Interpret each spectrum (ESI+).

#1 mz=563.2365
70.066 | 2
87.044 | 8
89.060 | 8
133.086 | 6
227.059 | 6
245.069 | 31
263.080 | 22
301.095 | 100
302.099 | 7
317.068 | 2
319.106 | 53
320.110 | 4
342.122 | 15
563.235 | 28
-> Small ions: 133.086 C6H13O3+, 89.060 C4H9O2+, 87.044 C4H7O2+. tR 202 s.

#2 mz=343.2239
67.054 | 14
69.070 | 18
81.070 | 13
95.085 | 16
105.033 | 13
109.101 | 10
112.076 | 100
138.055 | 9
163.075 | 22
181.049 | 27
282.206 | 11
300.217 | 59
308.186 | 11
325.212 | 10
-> Tentative composition C17H31N2O5+. A better scan would help confirm this. Estimated probability 0.59. tR 272 s.
Annotated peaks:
67.054 C5H7+
69.070 C5H9+
81.070 C6H9+
95.085 C7H11+
105.033 C7H5O+
109.101 C8H13+
112.076 C6H10NO+
138.055 C7H8NO2+
163.075 C10H11O2+
181.049 C9H9O4+
282.206 C16H28NO3+
300.217 C16H30NO4+
308.186 C17H26NO4+
325.212 C17H29N2O4+

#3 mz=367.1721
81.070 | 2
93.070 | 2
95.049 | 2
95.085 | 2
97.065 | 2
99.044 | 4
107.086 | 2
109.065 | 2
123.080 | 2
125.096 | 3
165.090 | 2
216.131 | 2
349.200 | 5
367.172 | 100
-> Tentative composition C17H28NaO7+. This spectrum alone may not be enough to confirm it. Estimated probability 0.69. tR 239 s.
Annotated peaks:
81.070 C6H9+
93.070 C7H9+
95.049 C6H7O+
95.085 C7H11+
97.065 C6H9O+
99.044 C5H7O2+
107.086 C8H11+
109.065 C7H9O+
123.080 C8H11O+
125.096 C8H13O+
165.090 C10H13O2+
367.172 C17H28NaO7+ precursor

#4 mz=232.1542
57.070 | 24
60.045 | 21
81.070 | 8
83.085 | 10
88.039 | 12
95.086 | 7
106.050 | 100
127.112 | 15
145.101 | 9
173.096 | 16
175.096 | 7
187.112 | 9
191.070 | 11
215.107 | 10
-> Tentative composition C11H22NO4+. This spectrum alone may not be enough to confirm it. Estimated probability 0.74. tR 240 s.
Annotated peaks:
57.070 C4H9+
60.045 C2H6NO+
81.070 C6H9+
83.085 C6H11+
88.039 C3H6NO2+
95.086 C7H11+
106.050 C3H8NO3+
127.112 C8H15O+
175.096 C8H15O4+

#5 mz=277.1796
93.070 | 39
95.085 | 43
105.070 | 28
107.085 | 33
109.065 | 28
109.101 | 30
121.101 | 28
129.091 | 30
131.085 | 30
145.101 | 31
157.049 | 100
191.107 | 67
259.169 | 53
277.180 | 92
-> Ion formula C17H25O3+; adduct and structure open. Estimated probability 1.00. tR 253 s.
Annotated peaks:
93.070 C7H9+
95.085 C7H11+
105.070 C8H9+
107.085 C8H11+
109.065 C7H9O+
109.101 C8H13+
121.101 C9H13+
129.091 C7H13O2+
131.085 C10H11+
145.101 C11H13+
191.107 C12H15O2+
259.169 C17H23O2+
277.180 C17H25O3+ precursor

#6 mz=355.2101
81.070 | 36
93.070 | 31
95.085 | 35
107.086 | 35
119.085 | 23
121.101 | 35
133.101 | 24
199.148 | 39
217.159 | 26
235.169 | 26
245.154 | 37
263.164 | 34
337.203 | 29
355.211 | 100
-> Small ions: 133.101 C10H13+, 121.101 C9H13+, 119.085 C9H11+, 107.086 C8H11+, 95.085 C7H11+, 93.070 C7H9+, 81.070 C6H9+. tR 269 s.

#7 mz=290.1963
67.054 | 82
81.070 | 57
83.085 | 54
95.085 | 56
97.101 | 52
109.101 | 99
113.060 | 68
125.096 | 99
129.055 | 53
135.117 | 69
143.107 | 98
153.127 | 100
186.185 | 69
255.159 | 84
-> Tentative composition C14H28NO5+. Estimated probability 0.81. tR 281 s.
Annotated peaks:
67.054 C5H7+
81.070 C6H9+
83.085 C6H11+
95.085 C7H11+
97.101 C7H13+
109.101 C8H13+
113.060 C6H9O2+
125.096 C8H13O+
129.055 C6H9O3+
135.117 C10H15+
143.107 C8H15O2+
153.127 C10H17O+
186.185 C11H24NO+
255.159 C14H23O4+

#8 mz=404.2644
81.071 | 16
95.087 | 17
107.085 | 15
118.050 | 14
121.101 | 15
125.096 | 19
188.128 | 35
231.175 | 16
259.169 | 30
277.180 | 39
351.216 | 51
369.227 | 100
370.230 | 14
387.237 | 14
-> Tentative composition C20H38NO7+. Estimated probability 0.82. tR 284 s.
Annotated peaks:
107.085 C8H11+
121.101 C9H13+
125.096 C8H13O+
188.128 C9H18NO3+
259.169 C17H23O2+
277.180 C17H25O3+
351.216 C20H31O5+
369.227 C20H33O6+
387.237 C20H35O7+

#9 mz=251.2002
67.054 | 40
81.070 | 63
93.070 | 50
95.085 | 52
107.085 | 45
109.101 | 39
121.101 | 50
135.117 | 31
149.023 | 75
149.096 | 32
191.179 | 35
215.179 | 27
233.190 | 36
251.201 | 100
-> Ion formula C16H27O2+; adduct and structure open. Possibly formed in the source. Estimated probability 1.00. tR 339 s.
Annotated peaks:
67.054 C5H7+
81.070 C6H9+
93.070 C7H9+
95.085 C7H11+
107.085 C8H11+
109.101 C8H13+
121.101 C9H13+
135.117 C10H15+
149.096 C10H13O+
191.179 C14H23+
215.179 C16H23+
233.190 C16H25O+
251.201 C16H27O2+ precursor

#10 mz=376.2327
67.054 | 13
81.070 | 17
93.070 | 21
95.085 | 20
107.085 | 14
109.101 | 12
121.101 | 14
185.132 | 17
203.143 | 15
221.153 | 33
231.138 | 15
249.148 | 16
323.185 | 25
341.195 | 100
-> Ion C18H34NO7+, likely [M+NH4]+ of C18H30O7; structure open. A better scan would help confirm this. Estimated probability 0.72. tR 259 s.
Annotated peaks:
67.054 C5H7+
81.070 C6H9+
93.070 C7H9+
95.085 C7H11+
107.085 C8H11+
109.101 C8H13+
121.101 C9H13+
185.132 C14H17+
203.143 C14H19O+
231.138 C15H19O2+
249.148 C15H21O3+
323.185 C18H27O5+
341.195 C18H29O6+

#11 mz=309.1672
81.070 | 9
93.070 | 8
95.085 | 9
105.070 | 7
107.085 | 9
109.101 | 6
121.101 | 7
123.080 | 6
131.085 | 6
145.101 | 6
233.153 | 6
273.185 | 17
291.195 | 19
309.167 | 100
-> Tentative composition C15H26NaO5+. Another ion of the same compound would help confirm this. Estimated probability 0.76. tR 311 s.
Annotated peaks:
81.070 C6H9+
93.070 C7H9+
95.085 C7H11+
105.070 C8H9+
107.085 C8H11+
109.101 C8H13+
121.101 C9H13+
123.080 C8H11O+
131.085 C10H11+
145.101 C11H13+
233.153 C15H21O2+
309.167 C15H26NaO5+ precursor

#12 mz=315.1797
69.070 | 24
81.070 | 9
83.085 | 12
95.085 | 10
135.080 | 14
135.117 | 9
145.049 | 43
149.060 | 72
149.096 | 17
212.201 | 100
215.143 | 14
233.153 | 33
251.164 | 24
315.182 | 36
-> Ion C16H27O6+, likely [M+H]+ of C16H26O6; structure open. Estimated probability 0.76. tR 265 s.
Annotated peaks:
69.070 C5H9+
81.070 C6H9+
83.085 C6H11+
95.085 C7H11+
135.080 C9H11O+
135.117 C10H15+
145.049 C6H9O4+
149.060 C9H9O2+
149.096 C10H13O+
215.143 C15H19O+
233.153 C15H21O2+
251.164 C15H23O3+
315.182 C16H27O6+ precursor

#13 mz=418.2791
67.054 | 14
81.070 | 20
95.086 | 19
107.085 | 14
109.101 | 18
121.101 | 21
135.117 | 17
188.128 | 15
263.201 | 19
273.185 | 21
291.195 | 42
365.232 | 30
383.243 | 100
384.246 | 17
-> Tentatively the lipid MG 18:3;O3 (C21H36O7, [M+NH4]+). Estimated probability 0.54. tR 302 s.
Annotated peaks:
67.054 C5H7+
81.070 C6H9+
95.086 C7H11+
107.085 C8H11+
109.101 C8H13+
121.101 C9H13+
135.117 C10H15+
188.128 C9H18NO3+
273.185 C18H25O2+
291.195 C18H27O3+
365.232 C21H33O5+
383.243 C21H35O6+

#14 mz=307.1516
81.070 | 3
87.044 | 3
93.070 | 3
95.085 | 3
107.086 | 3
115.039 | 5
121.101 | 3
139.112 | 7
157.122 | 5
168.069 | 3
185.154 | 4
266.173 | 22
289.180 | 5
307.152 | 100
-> Tentative composition C15H24NaO5+. Another ion of the same compound would help confirm this. Estimated probability 0.73. tR 271 s.
Annotated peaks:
81.070 C6H9+
87.044 C4H7O2+
93.070 C7H9+
95.085 C7H11+
107.086 C8H11+
115.039 C5H7O3+
121.101 C9H13+
139.112 C9H15O+
157.122 C9H17O2+
185.154 C11H21O2+
307.152 C15H24NaO5+ precursor

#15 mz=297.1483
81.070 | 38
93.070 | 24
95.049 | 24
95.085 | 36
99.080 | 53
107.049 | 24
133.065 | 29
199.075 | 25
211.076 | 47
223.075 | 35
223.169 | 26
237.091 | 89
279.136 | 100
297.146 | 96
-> Small ions: 107.049 C7H7O+, 99.080 C6H11O+, 95.085 C7H11+, 95.049 C6H7O+, 93.070 C7H9+, 81.070 C6H9+. tR 224 s.

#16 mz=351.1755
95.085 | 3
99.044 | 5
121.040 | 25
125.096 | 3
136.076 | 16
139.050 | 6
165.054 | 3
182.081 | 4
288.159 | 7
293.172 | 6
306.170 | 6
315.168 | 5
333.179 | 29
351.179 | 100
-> Small ions: 139.050 C6H7N2O2+, 136.076 C8H10NO+, 125.096 C8H13O+, 99.044 C5H7O2+, 95.085 C7H11+. tR 215 s.

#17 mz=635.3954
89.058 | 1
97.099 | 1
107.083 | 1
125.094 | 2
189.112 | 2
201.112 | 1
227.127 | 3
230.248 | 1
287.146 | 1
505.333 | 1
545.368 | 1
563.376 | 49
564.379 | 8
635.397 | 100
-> Tentative composition C30H60NaO12+. Another ion of the same compound would help confirm this. Estimated probability 0.70. tR 331 s.
Annotated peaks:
227.127 C12H19O4+
563.376 C27H56NaO10+
635.397 C30H60NaO12+ precursor

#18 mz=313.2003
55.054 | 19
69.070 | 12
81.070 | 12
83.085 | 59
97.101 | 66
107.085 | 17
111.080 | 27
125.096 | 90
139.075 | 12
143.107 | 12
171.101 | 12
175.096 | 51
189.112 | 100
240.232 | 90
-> Tentative composition C17H29O5+. Estimated probability 0.88. tR 315 s.
Annotated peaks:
55.054 C4H7+
69.070 C5H9+
81.070 C6H9+
83.085 C6H11+
97.101 C7H13+
107.085 C8H11+
111.080 C7H11O+
125.096 C8H13O+
139.075 C8H11O2+
143.107 C8H15O2+
171.101 C9H15O3+
175.096 C8H15O4+
189.112 C9H17O4+

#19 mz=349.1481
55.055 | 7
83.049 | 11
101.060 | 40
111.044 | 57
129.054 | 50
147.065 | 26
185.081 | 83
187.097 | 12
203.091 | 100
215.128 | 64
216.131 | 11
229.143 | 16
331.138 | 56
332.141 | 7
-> Neutral losses: H2O to 331.138, C6H10O4 to 203.091, C6H10O5 to 187.097. Formula candidates: C15H25O9+ 0.87. If C15H25O9+: main product ions: 331.138 C15H23O8+, 229.143 C12H21O4+, 215.128 C11H19O4+, 203.091 C9H15O5+, 187.097 C9H15O4+, 185.081 C9H13O4+, 147.065 C6H11O4+, 129.054 C6H9O3+, 111.044 C6H7O2+, 101.060 C5H9O2+, 83.049 C5H7O+, 55.055 C4H7+. tR 195 s.

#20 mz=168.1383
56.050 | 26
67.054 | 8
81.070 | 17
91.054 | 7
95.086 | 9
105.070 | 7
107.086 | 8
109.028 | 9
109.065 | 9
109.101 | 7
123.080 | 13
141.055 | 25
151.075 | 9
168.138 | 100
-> Ion C10H18NO+, likely [M+H]+ of C10H17NO; structure open. Estimated probability 0.85. tR 199 s.
Ranked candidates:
Atagabalin, CC1CC(CN)(CC(=O)O)CC1C as [M+H-H2O]+ 0.17
10-iminodecanoic acid, N=CCCCCCCCCC(=O)O as [M+H-H2O]+ 0.13
4a-methyl-1,2,3,4,6,7,8,8a-octahydroquinolin-5-one, CC12CCCNC1CCCC2=O as [M+H]+ 0.05
not listed 0.65
Annotated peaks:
56.050 C3H6N+
67.054 C5H7+
81.070 C6H9+
91.054 C7H7+
95.086 C7H11+
105.070 C8H9+
107.086 C8H11+
109.065 C7H9O+
109.101 C8H13+
123.080 C8H11O+
168.138 C10H18NO+ precursor

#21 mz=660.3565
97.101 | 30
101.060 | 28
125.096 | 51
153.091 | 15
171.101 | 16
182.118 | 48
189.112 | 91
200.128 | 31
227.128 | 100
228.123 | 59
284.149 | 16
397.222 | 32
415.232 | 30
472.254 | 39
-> Ion C32H54NO13+, likely [M+H]+ of C32H53NO13; structure open. Estimated probability 0.80. tR 324 s.
Annotated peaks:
97.101 C7H13+
101.060 C5H9O2+
125.096 C8H13O+
153.091 C9H13O2+
171.101 C9H15O3+
182.118 C10H16NO2+
189.112 C9H17O4+
200.128 C10H18NO3+
227.128 C12H19O4+
228.123 C11H18NO4+
284.149 C14H22NO5+
397.222 C21H33O7+
415.232 C21H35O8+
472.254 C23H38NO9+

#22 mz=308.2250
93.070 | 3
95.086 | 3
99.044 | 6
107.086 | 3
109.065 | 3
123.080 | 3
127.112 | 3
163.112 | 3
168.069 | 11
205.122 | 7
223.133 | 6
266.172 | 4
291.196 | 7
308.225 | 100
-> Small ions: 107.086 C8H11+, 99.044 C5H7O2+, 95.086 C7H11+, 93.070 C7H9+. tR 270 s.

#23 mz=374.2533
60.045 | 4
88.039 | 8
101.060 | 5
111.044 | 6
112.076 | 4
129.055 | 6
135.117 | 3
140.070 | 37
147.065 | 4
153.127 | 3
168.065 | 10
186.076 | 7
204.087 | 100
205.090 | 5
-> Tentative composition C19H36NO6+. A better scan would help confirm this. Estimated probability 0.80. tR 286 s.
Annotated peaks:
88.039 C3H6NO2+
101.060 C5H9O2+
111.044 C6H7O2+
129.055 C6H9O3+
140.070 C7H10NO2+
147.065 C6H11O4+
168.065 C8H10NO3+
186.076 C8H12NO4+
204.087 C8H14NO5+

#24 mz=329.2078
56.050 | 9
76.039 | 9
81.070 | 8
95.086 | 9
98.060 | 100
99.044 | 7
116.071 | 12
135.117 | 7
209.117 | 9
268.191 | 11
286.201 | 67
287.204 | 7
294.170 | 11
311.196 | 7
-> Neutral losses: H2O + NH3 to 294.170, HNCO to 286.201. Formula candidates: C16H29N2O5+ 0.60. The first would be C16H28N2O5 as [M+H]+. If C16H29N2O5+: assigned ions: 311.196 C16H27N2O4+, 294.170 C16H24NO4+, 286.201 C15H28NO4+, 268.191 C15H26NO3+, 209.117 C12H17O3+, 135.117 C10H15+, 116.071 C5H10NO2+, 99.044 C5H7O2+, 98.060 C5H8NO+, 95.086 C7H11+, 81.070 C6H9+, 76.039 C2H6NO2+, 56.050 C3H6N+. tR 258 s.

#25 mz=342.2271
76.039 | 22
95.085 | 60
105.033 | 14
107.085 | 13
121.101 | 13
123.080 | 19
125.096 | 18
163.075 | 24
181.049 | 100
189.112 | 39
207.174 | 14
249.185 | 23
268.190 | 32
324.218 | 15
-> Ion formula C18H32NO5+; adduct and structure open. A better scan would help confirm this. Estimated probability 0.92. tR 215 s.
Annotated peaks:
76.039 C2H6NO2+
95.085 C7H11+
105.033 C7H5O+
107.085 C8H11+
121.101 C9H13+
123.080 C8H11O+
125.096 C8H13O+
163.075 C10H11O2+
181.049 C9H9O4+
189.112 C9H17O4+
207.174 C14H23O+
249.185 C16H25O2+
268.190 C15H26NO3+
324.218 C18H30NO4+

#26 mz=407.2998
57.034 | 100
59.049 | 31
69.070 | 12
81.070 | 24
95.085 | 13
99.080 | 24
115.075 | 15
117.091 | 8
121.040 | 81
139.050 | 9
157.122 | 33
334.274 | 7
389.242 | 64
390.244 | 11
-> Ion C21H43O7+, likely [M+H]+ of C21H42O7; structure open. A better scan would help confirm this. Estimated probability 0.82. tR 331 s.
Ranked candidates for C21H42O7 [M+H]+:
C=CCOCC(C)OCC(C)OCC(C)OCC(C)OCC(C)OCC(C)O 0.44
not listed 0.56
Annotated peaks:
57.034 C3H5O+
59.049 C3H7O+
69.070 C5H9+
81.070 C6H9+
95.085 C7H11+
99.080 C6H11O+
115.075 C6H11O2+
117.091 C6H13O2+
157.122 C9H17O2+

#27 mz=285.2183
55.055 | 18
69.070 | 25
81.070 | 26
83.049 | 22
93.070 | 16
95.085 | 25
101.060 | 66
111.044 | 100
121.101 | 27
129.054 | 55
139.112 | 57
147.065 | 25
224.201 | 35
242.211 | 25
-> Small ions: 139.112 C9H15O+, 129.054 C6H9O3+, 121.101 C9H13+, 111.044 C6H7O2+, 101.060 C5H9O2+, 95.085 C7H11+, 93.070 C7H9+, 83.049 C5H7O+, 81.070 C6H9+, 69.070 C5H9+, 55.055 C4H7+. tR 283 s.

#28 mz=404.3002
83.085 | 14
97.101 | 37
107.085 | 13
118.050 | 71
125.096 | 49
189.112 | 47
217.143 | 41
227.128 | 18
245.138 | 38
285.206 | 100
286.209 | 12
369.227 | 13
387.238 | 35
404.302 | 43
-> Tentative composition C21H42NO6+. This spectrum alone may not be enough to confirm it. Estimated probability 0.73. tR 275 s.
Annotated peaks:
83.085 C6H11+
97.101 C7H13+
107.085 C8H11+
125.096 C8H13O+
189.112 C9H17O4+
217.143 C11H21O4+
245.138 C12H21O5+
285.206 C16H29O4+
404.302 C21H42NO6+ precursor

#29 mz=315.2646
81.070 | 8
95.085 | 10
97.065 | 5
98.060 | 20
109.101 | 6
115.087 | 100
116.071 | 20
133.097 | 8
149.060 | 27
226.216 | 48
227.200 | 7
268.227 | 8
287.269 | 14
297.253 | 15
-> Ion C17H35N2O3+, likely [M+H]+ of C17H34N2O3; structure open. Estimated probability 0.76. tR 337 s.
Annotated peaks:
81.070 C6H9+
95.085 C7H11+
97.065 C6H9O+
98.060 C5H8NO+
109.101 C8H13+
115.087 C5H11N2O+
116.071 C5H10NO2+
133.097 C5H13N2O2+
149.060 C9H9O2+
226.216 C14H28NO+
227.200 C14H27O2+
268.227 C16H30NO2+
287.269 C16H35N2O2+
297.253 C17H33N2O2+

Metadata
Source given for the study: built environment
Acquired on: Q Exactive
Study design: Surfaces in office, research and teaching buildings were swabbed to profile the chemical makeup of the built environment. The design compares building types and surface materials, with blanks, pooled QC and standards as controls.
Setting: office building
Method: C18 positive ESI Q Exactive Plus
Surface location: stair_handrail
Material: metal surface swab
Extract: 50% ethanol
Title: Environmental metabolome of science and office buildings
